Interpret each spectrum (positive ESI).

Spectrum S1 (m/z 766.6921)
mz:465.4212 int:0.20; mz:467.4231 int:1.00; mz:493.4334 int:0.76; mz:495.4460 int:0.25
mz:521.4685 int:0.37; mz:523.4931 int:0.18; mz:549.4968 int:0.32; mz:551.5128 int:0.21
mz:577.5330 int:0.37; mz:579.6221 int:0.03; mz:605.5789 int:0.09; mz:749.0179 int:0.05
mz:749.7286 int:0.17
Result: Ion formula C47H92NO6+; adduct and structure open. tR 26.8 min.

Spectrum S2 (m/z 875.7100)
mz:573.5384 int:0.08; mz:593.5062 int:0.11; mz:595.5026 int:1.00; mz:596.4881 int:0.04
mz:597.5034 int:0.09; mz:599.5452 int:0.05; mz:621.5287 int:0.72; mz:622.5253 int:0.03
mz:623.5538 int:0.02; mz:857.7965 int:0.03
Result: Ion formula C55H96NaO6+; adduct and structure open. This scan alone may not settle the call. tR 26.8 min.

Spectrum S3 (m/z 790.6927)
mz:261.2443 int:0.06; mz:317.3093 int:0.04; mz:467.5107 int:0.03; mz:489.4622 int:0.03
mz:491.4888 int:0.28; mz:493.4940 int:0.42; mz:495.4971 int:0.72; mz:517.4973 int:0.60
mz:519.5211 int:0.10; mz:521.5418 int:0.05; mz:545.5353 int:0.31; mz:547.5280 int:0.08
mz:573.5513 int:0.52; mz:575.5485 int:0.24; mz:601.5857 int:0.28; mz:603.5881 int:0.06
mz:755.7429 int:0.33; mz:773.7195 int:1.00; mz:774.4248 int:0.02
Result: Best ion formula, uncertain: C49H92NO6+. This scan alone may not settle the call. tR 26.2 min.

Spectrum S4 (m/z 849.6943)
mz:547.5234 int:0.09; mz:567.5300 int:0.07; mz:569.5133 int:1.00 <C35H69O5+>; mz:570.4380 int:0.06
mz:571.5330 int:0.03; mz:595.5563 int:0.14; mz:599.5576 int:0.06; mz:621.5653 int:0.63
mz:622.4738 int:0.04; mz:623.5848 int:0.04
Result: Best ion formula, uncertain: C53H94NaO6+. tR 26.8 min.

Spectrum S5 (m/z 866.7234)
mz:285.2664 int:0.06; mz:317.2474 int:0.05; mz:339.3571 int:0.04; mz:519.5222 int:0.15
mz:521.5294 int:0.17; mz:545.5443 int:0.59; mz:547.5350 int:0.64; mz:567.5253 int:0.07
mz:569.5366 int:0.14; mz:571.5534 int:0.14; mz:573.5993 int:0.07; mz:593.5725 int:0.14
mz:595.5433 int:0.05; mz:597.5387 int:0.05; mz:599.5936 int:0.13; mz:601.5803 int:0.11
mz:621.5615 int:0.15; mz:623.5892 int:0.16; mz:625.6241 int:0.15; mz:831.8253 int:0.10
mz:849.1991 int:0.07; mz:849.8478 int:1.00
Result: Best ion formula, uncertain: C55H96NO6+. tR 26.3 min.

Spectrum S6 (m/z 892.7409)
mz:285.2218 int:0.04; mz:311.2615 int:0.06; mz:317.2172 int:0.14; mz:337.2736 int:0.03
mz:545.4279 int:0.04; mz:547.4803 int:0.18; mz:571.4979 int:0.37 <C37H65NO3+•>; mz:573.4757 int:0.73 <C36H63NO4+•>
mz:575.4937 int:0.04; mz:577.5125 int:0.04; mz:593.4841 int:0.11 <C39H63NO3+•>; mz:595.4814 int:0.15 <C35H65NO6+•>
mz:597.4789 int:0.22 <C38H63NO4+•>; mz:599.4815 int:0.09; mz:601.5118 int:0.03; mz:611.5064 int:0.03
mz:619.5442 int:0.12 <C43H71O2+>; mz:621.4733 int:0.25 <C40H63NO4+•>; mz:623.5024 int:0.05 <C41H67O4+>; mz:635.4753 int:0.04
mz:857.7442 int:0.08; mz:875.7234 int:1.00
Result: Ion formula C57H98NO6+; adduct and structure open. Class: Glycerolipids. (p = 0.96). tR 26.3 min.

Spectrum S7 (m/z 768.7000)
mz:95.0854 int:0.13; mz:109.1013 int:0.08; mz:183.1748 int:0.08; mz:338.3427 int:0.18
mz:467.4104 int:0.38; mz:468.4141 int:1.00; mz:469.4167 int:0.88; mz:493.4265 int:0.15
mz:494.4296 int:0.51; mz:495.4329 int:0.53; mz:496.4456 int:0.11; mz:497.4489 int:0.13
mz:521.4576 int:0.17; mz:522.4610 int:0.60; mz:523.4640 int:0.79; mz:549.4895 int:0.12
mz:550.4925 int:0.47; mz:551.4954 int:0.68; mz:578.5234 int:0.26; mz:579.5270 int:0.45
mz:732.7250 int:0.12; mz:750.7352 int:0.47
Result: Best ion formula, uncertain: C47H92NO6+. What was isolated is the M+2 isotope of that ion. tR 26.6 min.

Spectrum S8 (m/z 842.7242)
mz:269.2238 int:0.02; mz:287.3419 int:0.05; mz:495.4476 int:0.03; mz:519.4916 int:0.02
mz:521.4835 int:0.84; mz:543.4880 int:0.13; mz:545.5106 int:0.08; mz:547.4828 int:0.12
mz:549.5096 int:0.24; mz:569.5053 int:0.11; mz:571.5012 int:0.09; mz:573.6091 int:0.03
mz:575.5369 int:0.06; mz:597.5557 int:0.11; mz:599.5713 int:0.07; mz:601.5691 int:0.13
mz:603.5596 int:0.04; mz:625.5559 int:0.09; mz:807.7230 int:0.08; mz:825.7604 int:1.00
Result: Best ion formula, uncertain: C53H96NO6+. tR 26.5 min.

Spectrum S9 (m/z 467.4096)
mz:95.0854 int:0.46 <C7H11+>; mz:97.1011 int:0.08 <C7H13+>; mz:109.1013 int:0.28 <C8H13+>; mz:111.1169 int:0.05 <C8H15+>
mz:123.1170 int:0.13 <C9H15+>; mz:137.1328 int:0.11 <C10H17+>; mz:151.1484 int:0.02; mz:155.1433 int:0.19 <C10H19O+>
mz:165.1642 int:0.03 <C12H21+>; mz:183.1748 int:0.15 <C12H23O+>; mz:193.1958 int:0.01; mz:211.2062 int:0.10 <C14H27O+>
mz:239.2375 int:0.05 <C16H31O+>; mz:467.4102 int:1.00 <precursor>
Result: Best ion formula, uncertain: C29H55O4+. Class: Glycerolipids. (p = 0.66). tR 26.6 min.

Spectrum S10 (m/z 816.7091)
mz:269.2410 int:0.04; mz:287.2667 int:0.08; mz:313.2950 int:0.02; mz:495.4666 int:1.00
mz:517.4214 int:0.05; mz:519.4788 int:0.04 <C34H63O3+>; mz:521.4913 int:0.04 <C34H65O3+>; mz:523.5024 int:0.11
mz:543.4493 int:0.19; mz:545.4929 int:0.03; mz:547.5203 int:0.03; mz:549.5131 int:0.25
mz:571.4964 int:0.10; mz:573.5258 int:0.03; mz:575.5458 int:0.15; mz:577.5527 int:0.08
mz:599.5513 int:0.11; mz:601.6282 int:0.02; mz:603.5577 int:0.05 <C36H75O6+>; mz:781.7014 int:0.07
mz:799.1439 int:0.07; mz:799.7662 int:0.67
Result: Best ion formula, uncertain: C51H94NO6+. (p = 0.85). tR 26.6 min.

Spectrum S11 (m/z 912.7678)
mz:95.0856 int:0.10 <C7H11+>; mz:107.0846 int:0.04; mz:109.1013 int:0.10 <C8H13+>; mz:121.1016 int:0.09 <C9H13+>
mz:123.1164 int:0.05 <C9H15+>; mz:135.1174 int:0.06 <C10H15+>; mz:137.1328 int:0.05 <C10H17+>; mz:263.2354 int:0.04
mz:265.2535 int:0.13 <C18H33O+>; mz:291.2299 int:0.05; mz:339.2896 int:0.05 <C21H39O3+>; mz:601.5208 int:1.00 <C39H69O4+>
mz:603.5363 int:0.11 <C39H71O4+>
Result: Best ion formula, uncertain: C57H102NO7+. tR 26.4 min.

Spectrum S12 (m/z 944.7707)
mz:293.2988 int:0.02; mz:311.2842 int:0.03; mz:337.3260 int:0.04; mz:597.6393 int:0.07
mz:599.5594 int:1.00 <C37H75O5+>; mz:601.5684 int:0.04; mz:623.5750 int:0.13 <C43H75O2+>; mz:625.6042 int:0.03
mz:647.5796 int:0.26 <C45H75O2+>; mz:649.6160 int:0.02; mz:909.7942 int:0.04; mz:927.8184 int:0.46
Result: Best ion formula, uncertain: C61H102NO6+. tR 26.5 min.

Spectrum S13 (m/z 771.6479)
mz:467.4647 int:0.10; mz:489.4268 int:1.00 <C30H58NaO3+>; mz:490.2335 int:0.04; mz:493.4771 int:0.07
mz:515.4786 int:0.70 <C33H64NaO2+>; mz:517.4796 int:0.13; mz:521.5286 int:0.11 <C35H69O2+>; mz:543.5126 int:0.85
mz:545.5995 int:0.06; mz:549.5590 int:0.08 <C37H73O2+>; mz:571.5378 int:0.76; mz:577.5899 int:0.07
mz:599.5773 int:0.45; mz:752.8417 int:0.08; mz:753.7628 int:0.05
Result: C47H88NaO6+; most likely C47H88O6 as [M+Na]+. No structure assigned. Class: Glycerolipids. This scan alone may not settle the call. (p = 0.91). tR 26.6 min.

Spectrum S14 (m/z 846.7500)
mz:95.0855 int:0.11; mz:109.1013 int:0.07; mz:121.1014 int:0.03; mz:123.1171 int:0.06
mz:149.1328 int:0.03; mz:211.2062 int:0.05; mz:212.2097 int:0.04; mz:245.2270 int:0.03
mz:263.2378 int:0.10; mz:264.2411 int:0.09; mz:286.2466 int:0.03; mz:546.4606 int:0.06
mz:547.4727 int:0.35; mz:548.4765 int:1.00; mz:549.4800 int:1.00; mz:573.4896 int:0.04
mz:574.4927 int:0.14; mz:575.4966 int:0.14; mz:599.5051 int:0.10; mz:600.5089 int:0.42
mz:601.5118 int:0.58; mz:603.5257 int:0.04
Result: Best ion formula, uncertain: C53H98NO6+. What was isolated is the M+2 isotope of that ion. tR 26.8 min.

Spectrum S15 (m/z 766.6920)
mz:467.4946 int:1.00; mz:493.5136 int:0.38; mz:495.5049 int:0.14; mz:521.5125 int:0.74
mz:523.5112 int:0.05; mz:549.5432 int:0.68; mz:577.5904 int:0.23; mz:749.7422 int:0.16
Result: Best ion formula, uncertain: C47H92NO6+. tR 26.6 min.

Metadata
Instrument: LTQ Velos ETD
Sample: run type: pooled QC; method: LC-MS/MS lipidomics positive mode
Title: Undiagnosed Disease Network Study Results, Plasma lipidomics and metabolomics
